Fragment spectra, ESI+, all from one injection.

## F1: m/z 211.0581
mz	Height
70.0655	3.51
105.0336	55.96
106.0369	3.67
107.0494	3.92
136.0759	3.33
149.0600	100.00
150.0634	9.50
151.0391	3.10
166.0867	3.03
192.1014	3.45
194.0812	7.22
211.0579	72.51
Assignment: Best ion formula, uncertain: C8H12NaO5+. Another ion of the same compound would help confirm this. It comes off at 64 s.

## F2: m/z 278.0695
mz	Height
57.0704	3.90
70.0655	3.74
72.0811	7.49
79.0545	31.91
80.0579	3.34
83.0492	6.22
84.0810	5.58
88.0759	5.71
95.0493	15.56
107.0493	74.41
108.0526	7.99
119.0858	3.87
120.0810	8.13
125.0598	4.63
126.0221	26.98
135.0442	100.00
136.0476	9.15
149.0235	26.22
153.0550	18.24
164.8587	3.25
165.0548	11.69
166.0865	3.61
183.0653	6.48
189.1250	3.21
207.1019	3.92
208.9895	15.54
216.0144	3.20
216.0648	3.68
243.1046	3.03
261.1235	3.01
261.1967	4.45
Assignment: C10H16NO6S+; most likely C10H15NO6S as [M+H]+. No structure assigned. (p = 0.82). It comes off at 65 s.

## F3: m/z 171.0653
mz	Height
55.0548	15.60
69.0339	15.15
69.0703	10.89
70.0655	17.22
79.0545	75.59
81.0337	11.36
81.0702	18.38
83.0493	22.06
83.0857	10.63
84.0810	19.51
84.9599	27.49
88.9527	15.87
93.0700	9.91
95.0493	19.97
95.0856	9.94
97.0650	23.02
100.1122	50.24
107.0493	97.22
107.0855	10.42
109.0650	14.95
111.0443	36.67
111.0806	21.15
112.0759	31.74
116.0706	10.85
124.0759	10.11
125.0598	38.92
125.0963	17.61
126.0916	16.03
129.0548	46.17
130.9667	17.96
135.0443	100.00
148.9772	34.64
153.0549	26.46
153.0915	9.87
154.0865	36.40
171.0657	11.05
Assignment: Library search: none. Formula: undetermined. Neutral losses: 2 H2O to 135.0443, C2H2O to 129.0548, CH2O2 to 125.0598, CH2O2 + H2O to 107.0493. By mass alone: 129.0548 C6H9O3+, 107.0493 C7H7O+, 79.0545 C6H7+. It comes off at 66 s.

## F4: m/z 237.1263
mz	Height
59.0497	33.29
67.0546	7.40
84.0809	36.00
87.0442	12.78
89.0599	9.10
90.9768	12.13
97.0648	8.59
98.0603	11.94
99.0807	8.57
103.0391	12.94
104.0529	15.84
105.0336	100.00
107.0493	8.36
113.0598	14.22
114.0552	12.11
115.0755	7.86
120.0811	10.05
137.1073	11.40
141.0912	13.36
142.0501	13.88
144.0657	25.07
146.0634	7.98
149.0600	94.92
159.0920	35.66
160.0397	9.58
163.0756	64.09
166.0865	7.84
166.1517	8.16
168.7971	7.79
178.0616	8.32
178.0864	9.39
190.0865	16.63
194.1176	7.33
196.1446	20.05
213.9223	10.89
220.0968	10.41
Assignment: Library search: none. Formula: undetermined. By mass alone: 103.0391 C4H7O3+, 84.0809 C5H10N+, 59.0497 C3H7O+. It comes off at 66 s.

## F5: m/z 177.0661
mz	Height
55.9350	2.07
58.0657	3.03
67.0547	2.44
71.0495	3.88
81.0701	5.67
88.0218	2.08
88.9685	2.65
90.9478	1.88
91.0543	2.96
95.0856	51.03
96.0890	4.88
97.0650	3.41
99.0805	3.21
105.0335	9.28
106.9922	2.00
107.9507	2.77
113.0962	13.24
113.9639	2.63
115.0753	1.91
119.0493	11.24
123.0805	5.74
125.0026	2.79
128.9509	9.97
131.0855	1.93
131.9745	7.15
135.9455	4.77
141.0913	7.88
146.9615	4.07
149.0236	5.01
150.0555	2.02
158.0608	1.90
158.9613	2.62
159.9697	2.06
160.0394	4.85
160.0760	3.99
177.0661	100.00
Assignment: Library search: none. Formula: undetermined. By mass alone: 141.0913 C8H13O2+, 113.0962 C7H13O+, 95.0856 C7H11+. It comes off at 68 s.

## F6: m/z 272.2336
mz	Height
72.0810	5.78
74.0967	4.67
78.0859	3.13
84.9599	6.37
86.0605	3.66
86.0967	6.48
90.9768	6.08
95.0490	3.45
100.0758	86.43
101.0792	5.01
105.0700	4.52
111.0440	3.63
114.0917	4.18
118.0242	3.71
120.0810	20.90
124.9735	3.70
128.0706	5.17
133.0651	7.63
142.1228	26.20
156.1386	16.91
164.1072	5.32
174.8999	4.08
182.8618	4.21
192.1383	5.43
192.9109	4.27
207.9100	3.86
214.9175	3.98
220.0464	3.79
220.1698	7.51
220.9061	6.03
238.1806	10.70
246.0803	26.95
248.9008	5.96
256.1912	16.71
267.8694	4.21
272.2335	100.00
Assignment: Best ion formula, uncertain: C14H30N3O2+. A better scan would help confirm this. (p = 0.75). It comes off at 75 s.

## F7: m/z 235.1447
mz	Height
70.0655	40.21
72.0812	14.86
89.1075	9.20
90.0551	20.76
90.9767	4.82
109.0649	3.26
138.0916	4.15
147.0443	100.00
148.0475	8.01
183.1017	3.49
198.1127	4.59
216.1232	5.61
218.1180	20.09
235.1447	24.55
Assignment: [M+H]+ of C13H18N2O2; a weak lead is Coumaroyl putrescin, NCCCCNC(=O)C=Cc1ccc(O)cc1 or something close to it. Likely class: Cinnamic acids and derivatives. (p = 0.61). It comes off at 76 s.
Ranked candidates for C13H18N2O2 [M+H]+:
31% Coumaroyl putrescin, NCCCCNC(=O)C=Cc1ccc(O)cc1
69% none of these

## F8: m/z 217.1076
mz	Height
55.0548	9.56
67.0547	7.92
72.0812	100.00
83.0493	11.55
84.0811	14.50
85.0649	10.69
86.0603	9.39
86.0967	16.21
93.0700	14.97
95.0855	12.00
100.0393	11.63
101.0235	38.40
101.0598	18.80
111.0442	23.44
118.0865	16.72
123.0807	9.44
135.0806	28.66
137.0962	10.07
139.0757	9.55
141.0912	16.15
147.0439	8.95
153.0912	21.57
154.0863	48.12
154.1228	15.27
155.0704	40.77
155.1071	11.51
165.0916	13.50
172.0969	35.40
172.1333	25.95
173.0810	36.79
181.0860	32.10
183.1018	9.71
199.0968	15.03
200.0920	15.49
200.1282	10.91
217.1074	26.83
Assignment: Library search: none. Formula: undetermined. Neutral losses: H2O to 199.0968, 2 H2O to 181.0860, CH2O2 + H2O to 153.0912, C5H8O4 to 85.0649. By mass alone: 155.0704 C8H11O3+, 154.0863 C8H12NO2+, 72.0812 C4H10N+. It comes off at 78 s.

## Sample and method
Organism: Mus musculus
Mass spectrometer: Q Exactive
Sample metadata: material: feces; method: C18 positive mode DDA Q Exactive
Data set: Maternal Infant Mouse Antibiotics
Accession: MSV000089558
